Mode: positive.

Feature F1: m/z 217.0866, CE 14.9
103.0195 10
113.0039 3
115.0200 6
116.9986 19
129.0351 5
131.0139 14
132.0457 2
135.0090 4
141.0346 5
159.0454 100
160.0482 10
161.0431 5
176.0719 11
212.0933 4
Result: Formula candidates: C10H17O3S+ (score 0.08, explains 53%). RT 9.8 min.

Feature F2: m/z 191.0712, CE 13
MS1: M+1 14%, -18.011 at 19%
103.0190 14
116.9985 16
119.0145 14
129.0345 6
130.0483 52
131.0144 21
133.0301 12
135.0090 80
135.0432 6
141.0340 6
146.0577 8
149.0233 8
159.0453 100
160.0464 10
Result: Likely iron adduct ion: FeC7H19O2+. (p = 0.67). RT 9.8 min.

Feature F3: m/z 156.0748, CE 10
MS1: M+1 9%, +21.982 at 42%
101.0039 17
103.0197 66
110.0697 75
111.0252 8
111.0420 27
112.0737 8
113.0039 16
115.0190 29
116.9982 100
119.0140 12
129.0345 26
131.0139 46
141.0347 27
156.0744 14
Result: Likely histidine, NC(Cc1c[nH]cn1)C(=O)O (C6H9N3O2, [M+H]+). Some main peaks are unassigned, so the spectrum may be mixed. RT 9.8 min.

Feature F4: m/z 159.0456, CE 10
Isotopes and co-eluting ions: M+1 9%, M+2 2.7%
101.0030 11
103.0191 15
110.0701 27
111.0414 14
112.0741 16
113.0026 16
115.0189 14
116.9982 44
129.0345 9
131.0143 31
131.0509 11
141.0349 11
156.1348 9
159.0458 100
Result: The ion is C7H11O2S+. Possibly formed in the source. RT 9.8 min.

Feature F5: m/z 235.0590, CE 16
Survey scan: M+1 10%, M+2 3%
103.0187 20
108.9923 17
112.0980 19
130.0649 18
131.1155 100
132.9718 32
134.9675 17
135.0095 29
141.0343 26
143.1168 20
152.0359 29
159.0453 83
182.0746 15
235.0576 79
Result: Neutral losses: C5H8O4 to 103.0187. Small ions: 130.0649 C9H8N+. Commonly read as 130.0649 (indole methylene), though other structures fit. RT 9.8 min.

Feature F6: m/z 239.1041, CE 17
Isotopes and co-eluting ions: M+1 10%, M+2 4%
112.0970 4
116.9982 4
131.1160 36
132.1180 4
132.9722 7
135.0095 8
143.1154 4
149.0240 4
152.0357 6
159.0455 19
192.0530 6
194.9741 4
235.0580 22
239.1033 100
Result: [M+H]+ of C8H18N2O4S; probably 4-(2-Hydroxyethyl)-1-piperazineethanesulfonic acid, O=S(=O)(O)CCN1CCN(CCO)CC1 or a near isomer. (p = 0.75). RT 9.8 min.
Peak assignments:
  239.1033 C8H19N2O4S+ precursor
  159.0455 C7H11O2S+ loss of CH8N2O2
  152.0357 C4H10NO3S+ loss of C4H9NO
  135.0095 C4H7O3S+
  131.1160 C6H15N2O+
Possible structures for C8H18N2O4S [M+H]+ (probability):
  47% 4-(2-Hydroxyethyl)-1-piperazineethanesulfonic acid, O=S(=O)(O)CCN1CCN(CCO)CC1
  53% other

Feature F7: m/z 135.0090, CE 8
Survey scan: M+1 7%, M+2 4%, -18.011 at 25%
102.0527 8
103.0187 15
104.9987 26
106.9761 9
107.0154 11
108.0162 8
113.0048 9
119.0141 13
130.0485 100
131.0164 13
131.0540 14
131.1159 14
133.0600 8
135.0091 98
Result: Neutral losses: CO to 107.0154, CH2O to 104.9987. RT 9.8 min.

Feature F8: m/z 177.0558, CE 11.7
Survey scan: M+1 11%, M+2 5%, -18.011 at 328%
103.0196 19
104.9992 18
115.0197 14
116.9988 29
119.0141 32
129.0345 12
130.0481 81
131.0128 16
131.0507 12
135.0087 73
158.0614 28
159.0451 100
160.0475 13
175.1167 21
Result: Likely iron adduct ion: FeC6H17O2+. (p = 0.85). RT 9.8 min.

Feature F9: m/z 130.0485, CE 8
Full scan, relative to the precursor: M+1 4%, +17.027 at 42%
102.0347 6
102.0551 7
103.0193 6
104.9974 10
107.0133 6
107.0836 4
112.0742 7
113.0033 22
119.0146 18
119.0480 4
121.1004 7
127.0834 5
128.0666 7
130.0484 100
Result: Tentative composition C5H8NO3+. A better scan would help confirm this. RT 9.8 min.

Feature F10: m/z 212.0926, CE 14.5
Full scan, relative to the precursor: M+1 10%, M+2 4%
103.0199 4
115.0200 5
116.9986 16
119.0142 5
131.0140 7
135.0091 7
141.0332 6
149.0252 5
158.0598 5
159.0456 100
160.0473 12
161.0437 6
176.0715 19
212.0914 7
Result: Neutral losses: 2 H2O to 176.0715. Formula candidates: C7H18NO4S+ (score 0.40, explains 58%). RT 9.8 min.

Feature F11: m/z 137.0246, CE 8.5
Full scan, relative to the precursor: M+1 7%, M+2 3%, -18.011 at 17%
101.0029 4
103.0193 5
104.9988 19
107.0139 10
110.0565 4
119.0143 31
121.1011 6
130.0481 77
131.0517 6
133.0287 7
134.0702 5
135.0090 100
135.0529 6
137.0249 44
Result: Neutral losses: H2O to 119.0143, CH4O to 104.9988. RT 9.8 min.

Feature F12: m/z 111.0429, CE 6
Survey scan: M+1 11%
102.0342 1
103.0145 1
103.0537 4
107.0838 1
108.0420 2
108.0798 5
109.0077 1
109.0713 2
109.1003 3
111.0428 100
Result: Tentative composition C6H7O2+. Possibly formed in the source. RT 9.8 min.

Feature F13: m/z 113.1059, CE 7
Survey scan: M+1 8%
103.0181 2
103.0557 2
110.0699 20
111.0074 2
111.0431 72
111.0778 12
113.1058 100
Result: Tentative composition C6H13N2+. Possibly formed in the source. Some main peaks are unassigned, so the spectrum may be mixed. RT 9.9 min.

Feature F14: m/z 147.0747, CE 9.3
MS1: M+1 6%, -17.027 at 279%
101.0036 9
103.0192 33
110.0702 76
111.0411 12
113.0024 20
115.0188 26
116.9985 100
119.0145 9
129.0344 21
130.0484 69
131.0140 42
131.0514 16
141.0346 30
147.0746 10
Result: Tentative composition C5H11N2O3+. Another ion of the same compound would help confirm this. Some main peaks are unassigned, so the spectrum may be mixed. RT 9.9 min.

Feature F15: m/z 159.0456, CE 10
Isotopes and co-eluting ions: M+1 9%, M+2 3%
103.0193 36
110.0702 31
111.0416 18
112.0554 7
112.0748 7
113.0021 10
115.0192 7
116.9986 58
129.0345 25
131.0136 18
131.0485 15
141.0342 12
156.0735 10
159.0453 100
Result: Tentative composition C7H11O2S+. Possibly formed in the source. RT 10.0 min.

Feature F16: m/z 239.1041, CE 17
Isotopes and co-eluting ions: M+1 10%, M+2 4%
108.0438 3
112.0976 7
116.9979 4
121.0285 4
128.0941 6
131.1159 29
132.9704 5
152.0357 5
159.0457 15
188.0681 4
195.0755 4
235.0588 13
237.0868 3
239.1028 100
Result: [M+H]+ of C8H18N2O4S; probably 4-(2-Hydroxyethyl)-1-piperazineethanesulfonic acid, O=S(=O)(O)CCN1CCN(CCO)CC1 or a near isomer. A better scan would help confirm this. (p = 0.74). RT 10.0 min.
Peak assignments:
  239.1028 C8H19N2O4S+ precursor
  159.0457 C7H11O2S+ loss of CH8N2O2
  152.0357 C4H10NO3S+ loss of C4H9NO
  131.1159 C6H15N2O+
  108.0438 C6H6NO+
Possible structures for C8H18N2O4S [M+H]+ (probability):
  45% 4-(2-Hydroxyethyl)-1-piperazineethanesulfonic acid, O=S(=O)(O)CCN1CCN(CCO)CC1
  55% other

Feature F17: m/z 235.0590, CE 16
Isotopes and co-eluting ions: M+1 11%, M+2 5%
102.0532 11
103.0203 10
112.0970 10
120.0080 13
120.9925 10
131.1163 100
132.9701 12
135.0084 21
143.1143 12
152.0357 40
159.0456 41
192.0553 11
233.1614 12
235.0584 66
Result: Small ions: 102.0532 C4H8NO2+. RT 10.0 min.

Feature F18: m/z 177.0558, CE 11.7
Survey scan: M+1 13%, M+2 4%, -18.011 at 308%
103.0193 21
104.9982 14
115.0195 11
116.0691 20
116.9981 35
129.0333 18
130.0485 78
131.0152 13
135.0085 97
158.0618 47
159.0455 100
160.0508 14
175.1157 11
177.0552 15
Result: Likely iron adduct ion: FeC6H17O2+. (p = 0.85). RT 10.0 min.

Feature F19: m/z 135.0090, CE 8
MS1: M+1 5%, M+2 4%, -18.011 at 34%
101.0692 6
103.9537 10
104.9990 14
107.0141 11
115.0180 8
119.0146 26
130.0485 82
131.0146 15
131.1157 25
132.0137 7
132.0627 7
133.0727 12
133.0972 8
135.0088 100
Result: Neutral losses: CO to 107.0141, CH2O to 104.9990. RT 10.0 min.

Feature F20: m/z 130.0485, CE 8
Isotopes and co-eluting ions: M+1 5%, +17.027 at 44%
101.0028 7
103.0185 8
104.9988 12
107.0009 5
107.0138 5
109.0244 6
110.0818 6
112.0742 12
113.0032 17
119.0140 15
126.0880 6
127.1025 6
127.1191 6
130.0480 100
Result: Tentative composition C5H8NO3+. RT 10.0 min.

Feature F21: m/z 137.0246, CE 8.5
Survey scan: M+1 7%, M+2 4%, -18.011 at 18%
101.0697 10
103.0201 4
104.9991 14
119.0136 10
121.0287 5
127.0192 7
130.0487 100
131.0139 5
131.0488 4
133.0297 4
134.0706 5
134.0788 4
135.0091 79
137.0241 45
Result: Neutral losses: H2O to 119.0136, CH4O to 104.9991. RT 10.0 min.

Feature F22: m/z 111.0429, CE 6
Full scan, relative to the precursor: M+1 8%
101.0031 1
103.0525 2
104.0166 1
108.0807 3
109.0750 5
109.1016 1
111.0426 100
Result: No confident match or formula. RT 10.0 min.

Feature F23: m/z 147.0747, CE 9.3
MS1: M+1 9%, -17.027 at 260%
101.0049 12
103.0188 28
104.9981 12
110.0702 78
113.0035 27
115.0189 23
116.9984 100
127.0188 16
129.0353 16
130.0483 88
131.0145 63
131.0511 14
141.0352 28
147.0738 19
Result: Tentative composition C5H11N2O3+. The call may need more than this one scan. Some main peaks are unassigned, so the spectrum may be mixed. RT 10.1 min.

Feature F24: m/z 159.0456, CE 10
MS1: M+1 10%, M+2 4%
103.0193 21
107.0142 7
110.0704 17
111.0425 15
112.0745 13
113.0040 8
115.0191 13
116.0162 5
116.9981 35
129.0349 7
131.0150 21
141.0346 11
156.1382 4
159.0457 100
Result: Neutral losses: H2O to 141.0346, C2H4 to 131.0150, C3H6 to 116.9981, CH4S to 111.0425. RT 10.2 min.

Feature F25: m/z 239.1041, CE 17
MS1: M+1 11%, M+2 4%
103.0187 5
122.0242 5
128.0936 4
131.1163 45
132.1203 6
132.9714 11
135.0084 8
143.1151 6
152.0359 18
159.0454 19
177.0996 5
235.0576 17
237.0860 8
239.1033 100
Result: [M+H]+ of C8H18N2O4S; probably 4-(2-Hydroxyethyl)-1-piperazineethanesulfonic acid, O=S(=O)(O)CCN1CCN(CCO)CC1 or a near isomer. A better scan would help confirm this. (p = 0.74). RT 10.2 min.
Peak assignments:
  239.1033 C8H19N2O4S+ precursor
  159.0454 C7H11O2S+ loss of CH8N2O2
  152.0359 C4H10NO3S+ loss of C4H9NO
  131.1163 C6H15N2O+
Possible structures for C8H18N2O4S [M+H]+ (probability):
  45% 4-(2-Hydroxyethyl)-1-piperazineethanesulfonic acid, O=S(=O)(O)CCN1CCN(CCO)CC1
  55% other

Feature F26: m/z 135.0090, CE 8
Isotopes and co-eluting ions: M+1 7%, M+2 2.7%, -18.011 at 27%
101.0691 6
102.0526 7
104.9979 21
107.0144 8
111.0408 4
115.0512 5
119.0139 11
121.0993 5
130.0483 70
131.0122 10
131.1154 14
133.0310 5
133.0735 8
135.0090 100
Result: Neutral losses: CO to 107.0144, CH2O to 104.9979. RT 10.2 min.

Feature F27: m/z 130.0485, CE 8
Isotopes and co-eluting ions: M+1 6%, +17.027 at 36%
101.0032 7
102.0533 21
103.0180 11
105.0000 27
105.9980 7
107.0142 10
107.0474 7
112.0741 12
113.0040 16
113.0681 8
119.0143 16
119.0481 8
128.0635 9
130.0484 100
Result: Tentative composition C5H8NO3+. A better scan would help confirm this. RT 10.2 min.

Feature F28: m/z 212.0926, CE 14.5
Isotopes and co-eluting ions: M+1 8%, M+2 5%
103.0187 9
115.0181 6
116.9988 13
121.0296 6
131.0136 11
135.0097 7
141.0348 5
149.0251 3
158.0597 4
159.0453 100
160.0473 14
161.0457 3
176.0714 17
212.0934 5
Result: Neutral losses: 2 H2O to 176.0714. Formula candidates: C7H18NO4S+ (score 0.34, explains 46%). RT 10.2 min.

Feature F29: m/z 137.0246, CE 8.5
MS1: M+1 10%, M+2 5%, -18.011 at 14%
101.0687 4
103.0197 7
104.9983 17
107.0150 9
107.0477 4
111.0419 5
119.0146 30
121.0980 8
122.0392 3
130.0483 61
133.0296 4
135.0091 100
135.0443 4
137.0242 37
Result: Neutral losses: H2O to 119.0146, CH4O to 104.9983. RT 10.2 min.

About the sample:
Organism: Homo sapiens
MS platform: Agilent 6550 QTOF
Run details: material: follicular fluid; method: HILIC positive mode; sample source: Follicular fluid; fertility status: Control
Data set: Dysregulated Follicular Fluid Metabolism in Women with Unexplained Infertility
